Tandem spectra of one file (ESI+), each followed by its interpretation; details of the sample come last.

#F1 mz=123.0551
strong (>30%): 80.0496 [C5H6N+ loss of HNCO] 123.0552 [C6H7N2O+ precursor]
medium (5-30%): 78.0327 96.0447 [C5H6NO+ loss of HCN]
weak (<5%): 101.0229
Interpretation: [M+H]+ of C6H6N2O, probably Nicotinamide, NC(=O)c1cccnc1. Class: Pyridines and derivatives. Estimated probability 0.90. Retention time: 67 s.
Structure candidates for C6H6N2O [M+H]+, most likely first: Nicotinamide, NC(=O)c1cccnc1, p=90% | none of these, p=10%

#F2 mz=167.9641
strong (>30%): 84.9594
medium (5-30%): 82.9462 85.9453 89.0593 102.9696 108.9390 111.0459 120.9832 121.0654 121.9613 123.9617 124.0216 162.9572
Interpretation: Likely inorganic or metal-containing ion. Estimated probability 0.80. Retention time: 64 s.

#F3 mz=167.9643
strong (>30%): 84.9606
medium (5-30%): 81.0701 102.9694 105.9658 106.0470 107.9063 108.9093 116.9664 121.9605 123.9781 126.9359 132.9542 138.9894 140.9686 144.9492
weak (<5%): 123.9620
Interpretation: Likely inorganic or metal-containing ion. Estimated probability 0.80. Retention time: 66 s.

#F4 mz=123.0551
strong (>30%): 80.0499 [C5H6N+ loss of HNCO] 123.0554 [C6H7N2O+ precursor]
medium (5-30%): 78.0349 96.0446 [C5H6NO+ loss of HCN]
weak (<5%): 79.0394 110.8877
Interpretation: [M+H]+ of C6H6N2O, probably Nicotinamide, NC(=O)c1cccnc1. Class: Pyridines and derivatives. Estimated probability 0.89. Retention time: 63 s.
Structure candidates for C6H6N2O [M+H]+, most likely first: Nicotinamide, NC(=O)c1cccnc1, p=89% | none of these, p=11%

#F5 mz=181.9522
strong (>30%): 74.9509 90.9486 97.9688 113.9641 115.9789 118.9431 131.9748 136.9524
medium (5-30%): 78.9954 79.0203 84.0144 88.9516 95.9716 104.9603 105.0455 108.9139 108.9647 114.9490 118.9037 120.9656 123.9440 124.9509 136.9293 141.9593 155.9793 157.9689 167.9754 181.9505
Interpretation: Likely inorganic or metal-containing ion. Estimated probability 0.80. Retention time: 65 s.

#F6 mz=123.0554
strong (>30%): 80.0489 [C5H6N+ loss of HNCO] 123.0558 [C6H7N2O+ precursor]
medium (5-30%): 78.0336 [C5H4N+ loss of CH3NO] 96.0448 [C5H6NO+ loss of HCN]
weak (<5%): 79.0417
Interpretation: [M+H]+ of C6H6N2O, probably Nicotinamide, NC(=O)c1cccnc1. Class: Pyridines and derivatives. Estimated probability 0.90. Retention time: 64 s.
Structure candidates for C6H6N2O [M+H]+, most likely first: Nicotinamide, NC(=O)c1cccnc1, p=90% | none of these, p=10%

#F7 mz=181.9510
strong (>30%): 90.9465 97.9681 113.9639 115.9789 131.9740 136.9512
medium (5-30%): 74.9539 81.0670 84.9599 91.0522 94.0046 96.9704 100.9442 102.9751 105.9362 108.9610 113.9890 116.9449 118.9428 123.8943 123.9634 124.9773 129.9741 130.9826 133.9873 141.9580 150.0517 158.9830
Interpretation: Likely inorganic or metal-containing ion. Estimated probability 0.80. Retention time: 67 s.

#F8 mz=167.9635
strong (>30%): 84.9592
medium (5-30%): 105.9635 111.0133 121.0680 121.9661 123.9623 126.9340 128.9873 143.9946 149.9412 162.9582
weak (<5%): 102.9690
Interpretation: Likely inorganic or metal-containing ion. Estimated probability 0.80. Retention time: 69 s.

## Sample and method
Mass spectrometer: maXis
Study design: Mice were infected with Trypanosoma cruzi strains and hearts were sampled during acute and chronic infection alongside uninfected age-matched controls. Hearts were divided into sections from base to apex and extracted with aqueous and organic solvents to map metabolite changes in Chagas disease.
Run type: pooled QC
Dataset: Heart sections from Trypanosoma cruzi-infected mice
